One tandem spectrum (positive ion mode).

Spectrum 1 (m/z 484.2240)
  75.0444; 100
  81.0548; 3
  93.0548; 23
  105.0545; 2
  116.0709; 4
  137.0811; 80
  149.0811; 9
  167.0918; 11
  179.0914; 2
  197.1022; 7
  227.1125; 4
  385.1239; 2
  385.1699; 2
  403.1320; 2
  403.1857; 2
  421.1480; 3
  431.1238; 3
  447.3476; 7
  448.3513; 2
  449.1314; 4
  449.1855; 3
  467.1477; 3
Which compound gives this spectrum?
Tentative composition C16H38NO15+. Estimated probability 0.78. Retention 4.6 min.
Peaks: 75.0444 C3H7O2+; 93.0548 C3H9O3+; 137.0811 C5H13O4+; 149.0811 C6H13O4+; 167.0918 C6H15O5+; 197.1022 C7H17O6+

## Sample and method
Source given for the study: environmental samples
MS platform: Q Exactive
Extract: solid-phase extraction (PPL)
Material: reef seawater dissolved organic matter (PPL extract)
Setting: coral reef, Moorea
Dataset: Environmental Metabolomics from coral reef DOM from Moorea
